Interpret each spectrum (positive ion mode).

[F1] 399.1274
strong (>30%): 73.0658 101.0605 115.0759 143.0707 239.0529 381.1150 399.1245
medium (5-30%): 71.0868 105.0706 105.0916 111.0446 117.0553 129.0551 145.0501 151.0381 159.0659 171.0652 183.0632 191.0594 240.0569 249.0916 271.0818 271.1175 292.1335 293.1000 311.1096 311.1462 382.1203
Candidate ion formulas, none certain: C18H22F2N2O4P+ 0.78; C12H24N4O9P+ 0.10. If right, neutral C18H21F2N2O4P, [M+H]+. If C18H22F2N2O4P+: assigned ions: 183.0632 C10H9F2O+, 73.0658 C4H9O+, 71.0868 C5H11+. Observed at 5.7 min.

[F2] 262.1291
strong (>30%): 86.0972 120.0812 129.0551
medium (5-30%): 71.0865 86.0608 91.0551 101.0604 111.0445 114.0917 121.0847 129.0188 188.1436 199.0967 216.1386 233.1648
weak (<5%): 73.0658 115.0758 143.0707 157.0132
Best ion formula, uncertain: C11H20NO6+. This scan alone may not settle the call. (p = 0.70). Observed at 5.7 min.
Fragment ions: 71.0865 C5H11+ (C6H9NO6 lost); 73.0658 C4H9O+ (C7H11NO5 lost); 91.0551 C7H7+ (C4H13NO6 lost); 101.0604 C5H9O2+ (C6H11NO4 lost); 111.0445 C6H7O2+ (C5H13NO4 lost); 115.0758 C6H11O2+ (C5H9NO4 lost); 129.0188 C5H5O4+ (C6H15NO2 lost); 129.0551 C6H9O3+ (C5H11NO3 lost); 199.0967 C10H15O4+ (CH5NO2 lost)

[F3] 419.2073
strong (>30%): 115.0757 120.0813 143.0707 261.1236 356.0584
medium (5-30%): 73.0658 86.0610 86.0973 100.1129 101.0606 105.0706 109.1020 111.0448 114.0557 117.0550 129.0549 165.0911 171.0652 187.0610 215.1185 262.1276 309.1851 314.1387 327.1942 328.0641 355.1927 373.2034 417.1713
Neutral losses: CH2O2 to 373.2034, CH2O2 + H2O to 355.1927. Fragments with one fitting formula: 129.0549 C6H9O3+, 120.0813 C8H10N+, 117.0550 C5H9O3+, 115.0757 C6H11O2+, 114.0557 C5H8NO2+, 111.0448 C6H7O2+, 109.1020 C8H13+, 105.0706 C8H9+, 101.0606 C5H9O2+, 100.1129 C6H14N+, 86.0973 C5H12N+, 86.0610 C4H8NO+. Commonly read as 120.0813 (phenylalanine immonium), though other structures fit. Observed at 5.7 min.

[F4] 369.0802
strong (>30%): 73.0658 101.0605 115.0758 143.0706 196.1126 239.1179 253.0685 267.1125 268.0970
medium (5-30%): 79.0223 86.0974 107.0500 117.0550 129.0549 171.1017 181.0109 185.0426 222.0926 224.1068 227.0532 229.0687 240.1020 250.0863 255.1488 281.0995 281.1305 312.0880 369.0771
Fragments with one fitting formula: 129.0549 C6H9O3+, 117.0550 C5H9O3+, 115.0758 C6H11O2+, 107.0500 C7H7O+, 101.0605 C5H9O2+, 86.0974 C5H12N+. Observed at 5.7 min.

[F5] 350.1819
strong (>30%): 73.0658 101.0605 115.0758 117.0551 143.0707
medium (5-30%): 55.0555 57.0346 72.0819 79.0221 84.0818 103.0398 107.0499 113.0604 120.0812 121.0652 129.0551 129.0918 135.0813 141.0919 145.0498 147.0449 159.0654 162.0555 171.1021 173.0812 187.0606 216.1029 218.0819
Best ion formula, uncertain: C15H28NO8+. (p = 0.75). Observed at 5.7 min.
Fragment ions: 57.0346 C3H5O+; 73.0658 C4H9O+; 101.0605 C5H9O2+; 103.0398 C4H7O3+; 107.0499 C7H7O+; 113.0604 C6H9O2+; 115.0758 C6H11O2+; 117.0551 C5H9O3+; 121.0652 C8H9O+; 129.0551 C6H9O3+; 129.0918 C7H13O2+; 135.0813 C9H11O+; 141.0919 C8H13O2+; 145.0498 C6H9O4+; 147.0449 C9H7O2+; 159.0654 C7H11O4+ (C8H17NO4 lost); 162.0555 C9H8NO2+ (C6H20O6 lost); 171.1021 C9H15O3+ (C6H13NO5 lost); 173.0812 C8H13O4+ (C7H15NO4 lost); 187.0606 C8H11O5+ (C7H17NO3 lost); 216.1029 C13H14NO2+ (C2H14O6 lost); 218.0819 C12H12NO3+ (C3H16O5 lost)

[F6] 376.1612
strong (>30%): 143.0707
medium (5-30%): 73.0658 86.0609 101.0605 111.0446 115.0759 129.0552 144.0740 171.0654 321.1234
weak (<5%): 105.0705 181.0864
Fragments with one fitting formula: 129.0552 C6H9O3+, 115.0759 C6H11O2+, 111.0446 C6H7O2+, 101.0605 C5H9O2+, 86.0609 C4H8NO+. Candidate ion formulas, none certain: C16H26NO9+ 0.13. Observed at 5.7 min.

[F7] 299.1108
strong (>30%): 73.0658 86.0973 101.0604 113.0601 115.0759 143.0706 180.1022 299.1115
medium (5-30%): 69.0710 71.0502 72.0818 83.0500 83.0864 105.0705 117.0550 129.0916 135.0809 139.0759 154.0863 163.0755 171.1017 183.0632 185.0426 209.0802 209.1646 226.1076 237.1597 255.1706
Fragments with one fitting formula: 135.0809 C9H11O+, 129.0916 C7H13O2+, 117.0550 C5H9O3+, 115.0759 C6H11O2+, 113.0601 C6H9O2+, 105.0705 C8H9+, 101.0604 C5H9O2+, 86.0973 C5H12N+, 83.0864 C6H11+, 83.0500 C5H7O+. Commonly read as 86.0973 (leucine or isoleucine immonium), though other structures fit. Observed at 5.7 min.

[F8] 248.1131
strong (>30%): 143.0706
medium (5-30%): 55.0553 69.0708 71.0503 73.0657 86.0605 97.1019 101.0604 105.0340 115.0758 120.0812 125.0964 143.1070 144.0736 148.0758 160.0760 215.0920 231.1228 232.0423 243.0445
Best ion formula, uncertain: C10H18NO6+. This scan alone may not settle the call. (p = 0.78). Observed at 5.7 min.
Fragment ions: 55.0553 C4H7+ (C6H11NO6 lost); 69.0708 C5H9+ (C5H9NO6 lost); 71.0503 C4H7O+ (C6H11NO5 lost); 73.0657 C4H9O+ (C6H9NO5 lost); 86.0605 C4H8NO+ (C6H10O5 lost); 97.1019 C7H13+ (C3H5NO6 lost); 101.0604 C5H9O2+ (C5H9NO4 lost); 105.0340 C7H5O+ (C3H13NO5 lost); 115.0758 C6H11O2+ (C4H7NO4 lost); 120.0812 C8H10N+ (C2H8O6 lost); 125.0964 C8H13O+ (C2H5NO5 lost); 143.1070 C8H15O2+ (C2H3NO4 lost); 148.0758 C9H10NO+ (CH8O5 lost)

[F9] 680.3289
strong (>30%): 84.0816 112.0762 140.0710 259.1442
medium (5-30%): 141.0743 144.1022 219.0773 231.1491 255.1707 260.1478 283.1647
Fragments with one fitting formula: 144.1022 C7H14NO2+, 140.0710 C7H10NO2+, 112.0762 C6H10NO+, 84.0816 C5H10N+. Commonly read as 84.0816 (lysine or pipecolate immonium), though other structures fit. Observed at 5.7 min.

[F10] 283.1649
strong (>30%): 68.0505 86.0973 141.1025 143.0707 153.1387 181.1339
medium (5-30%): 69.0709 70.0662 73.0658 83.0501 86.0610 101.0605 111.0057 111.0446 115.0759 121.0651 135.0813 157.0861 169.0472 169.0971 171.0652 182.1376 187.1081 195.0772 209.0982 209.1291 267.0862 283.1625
Fragments with one fitting formula: 153.1387 C9H17N2+, 141.1025 C7H13N2O+, 135.0813 C9H11O+, 121.0651 C8H9O+, 115.0759 C6H11O2+, 111.0446 C6H7O2+, 101.0605 C5H9O2+, 86.0973 C5H12N+, 86.0610 C4H8NO+, 83.0501 C5H7O+. Commonly read as 86.0973 (leucine or isoleucine immonium), though other structures fit. Candidate ion formulas, none certain: C14H23N2O4+ 0.41. Observed at 5.8 min.

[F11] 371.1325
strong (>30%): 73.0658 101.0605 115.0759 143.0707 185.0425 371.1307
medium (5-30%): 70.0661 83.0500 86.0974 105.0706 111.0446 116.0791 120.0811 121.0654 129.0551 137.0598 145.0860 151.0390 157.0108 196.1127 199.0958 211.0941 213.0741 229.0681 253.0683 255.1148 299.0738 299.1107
Fragments with one fitting formula: 129.0551 C6H9O3+, 121.0654 C8H9O+, 120.0811 C8H10N+, 115.0759 C6H11O2+, 111.0446 C6H7O2+, 105.0706 C8H9+, 101.0605 C5H9O2+, 86.0974 C5H12N+, 83.0500 C5H7O+. Commonly read as 86.0974 (leucine or isoleucine immonium), though other structures fit. Observed at 5.8 min.

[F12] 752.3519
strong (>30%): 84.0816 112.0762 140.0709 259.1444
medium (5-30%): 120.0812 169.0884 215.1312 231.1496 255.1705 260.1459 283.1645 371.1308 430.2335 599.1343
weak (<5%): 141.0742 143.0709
Fragments with one fitting formula: 140.0709 C7H10NO2+, 120.0812 C8H10N+, 112.0762 C6H10NO+, 84.0816 C5H10N+. Commonly read as 84.0816 (lysine or pipecolate immonium), though other structures fit. Observed at 5.9 min.

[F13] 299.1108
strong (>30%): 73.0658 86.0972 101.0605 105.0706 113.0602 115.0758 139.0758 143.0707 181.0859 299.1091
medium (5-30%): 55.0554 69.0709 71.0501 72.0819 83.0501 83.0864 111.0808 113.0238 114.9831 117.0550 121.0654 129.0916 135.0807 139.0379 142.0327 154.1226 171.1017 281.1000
Fragments with one fitting formula: 135.0807 C9H11O+, 129.0916 C7H13O2+, 121.0654 C8H9O+, 117.0550 C5H9O3+, 115.0758 C6H11O2+, 113.0602 C6H9O2+, 113.0238 C5H5O3+, 111.0808 C7H11O+, 105.0706 C8H9+, 101.0605 C5H9O2+, 86.0972 C5H12N+, 83.0864 C6H11+, 83.0501 C5H7O+. Commonly read as 86.0972 (leucine or isoleucine immonium), though other structures fit. Observed at 5.9 min.

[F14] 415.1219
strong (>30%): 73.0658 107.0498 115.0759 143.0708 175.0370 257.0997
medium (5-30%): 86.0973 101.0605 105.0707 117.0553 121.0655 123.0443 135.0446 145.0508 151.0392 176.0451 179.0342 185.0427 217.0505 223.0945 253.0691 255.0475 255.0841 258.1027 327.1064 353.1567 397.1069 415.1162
Fragments with one fitting formula: 123.0443 C7H7O2+, 121.0655 C8H9O+, 117.0553 C5H9O3+, 115.0759 C6H11O2+, 107.0498 C7H7O+, 105.0707 C8H9+, 101.0605 C5H9O2+, 86.0973 C5H12N+. Observed at 5.9 min.

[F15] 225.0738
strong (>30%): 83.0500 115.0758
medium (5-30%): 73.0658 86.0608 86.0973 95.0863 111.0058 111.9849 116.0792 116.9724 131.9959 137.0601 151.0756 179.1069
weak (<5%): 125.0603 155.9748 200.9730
Fragments with one fitting formula: 115.0758 C6H11O2+, 95.0863 C7H11+, 86.0608 C4H8NO+, 83.0500 C5H7O+. Observed at 5.9 min.

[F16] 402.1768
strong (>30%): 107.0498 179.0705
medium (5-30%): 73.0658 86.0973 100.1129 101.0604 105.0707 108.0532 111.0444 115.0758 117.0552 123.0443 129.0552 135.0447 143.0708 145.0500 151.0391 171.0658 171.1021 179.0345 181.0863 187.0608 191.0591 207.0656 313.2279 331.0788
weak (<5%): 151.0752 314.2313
Fragments with one fitting formula: 171.1021 C9H15O3+, 129.0552 C6H9O3+, 123.0443 C7H7O2+, 117.0552 C5H9O3+, 115.0758 C6H11O2+, 111.0444 C6H7O2+, 107.0498 C7H7O+, 105.0707 C8H9+, 101.0604 C5H9O2+, 100.1129 C6H14N+, 86.0973 C5H12N+. Candidate ion formulas, none certain: C18H28NO9+ 0.09. Observed at 5.9 min.

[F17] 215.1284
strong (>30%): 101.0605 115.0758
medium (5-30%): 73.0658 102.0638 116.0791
Best ion formula, uncertain: C11H19O4+. (p = 0.53). Observed at 6.0 min.
Fragment ions: 73.0658 C4H9O+ (C7H10O3 lost); 101.0605 C5H9O2+ (C6H10O2 lost); 115.0758 C6H11O2+ (C5H8O2 lost)

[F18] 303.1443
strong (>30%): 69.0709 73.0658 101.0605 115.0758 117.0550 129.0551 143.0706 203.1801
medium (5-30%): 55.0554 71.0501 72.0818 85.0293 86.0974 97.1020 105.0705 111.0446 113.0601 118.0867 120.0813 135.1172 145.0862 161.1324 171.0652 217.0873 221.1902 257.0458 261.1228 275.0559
Fragments with one fitting formula: 145.0862 C7H13O3+, 135.1172 C10H15+, 129.0551 C6H9O3+, 120.0813 C8H10N+, 118.0867 C5H12NO2+, 117.0550 C5H9O3+, 115.0758 C6H11O2+, 113.0601 C6H9O2+, 111.0446 C6H7O2+, 105.0705 C8H9+, 101.0605 C5H9O2+, 97.1020 C7H13+, 86.0974 C5H12N+, 85.0293 C4H5O2+. Commonly read as 120.0813 (phenylalanine immonium), 86.0974 (leucine or isoleucine immonium), though other structures fit. Observed at 6.0 min.

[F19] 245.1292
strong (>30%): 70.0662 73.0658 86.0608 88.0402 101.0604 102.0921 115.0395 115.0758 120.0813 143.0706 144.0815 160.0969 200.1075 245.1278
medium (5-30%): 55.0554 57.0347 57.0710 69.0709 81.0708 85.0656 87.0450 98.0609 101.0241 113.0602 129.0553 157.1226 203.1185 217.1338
Neutral losses: C2H2O to 203.1185, CH3NO to 200.1075. Fragments with one fitting formula: 144.0815 C10H10N+, 120.0813 C8H10N+, 115.0758 C6H11O2+, 113.0602 C6H9O2+, 101.0604 C5H9O2+, 98.0609 C5H8NO+, 88.0402 C3H6NO2+, 87.0450 C4H7O2+, 86.0608 C4H8NO+, 85.0656 C5H9O+, 81.0708 C6H9+. Commonly read as 120.0813 (phenylalanine immonium), though other structures fit. Observed at 6.0 min.

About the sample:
Source: Fusarium fujikuroi
Acquired on: Q Exactive
This injection: medium: high-nitrogen ICI medium (60 mM NH4NO3); material: culture extract; treatment: conditioned medium of R. solanacearum GMI1000 (ralsolamycin producer)
Title: Fusarium
Accession: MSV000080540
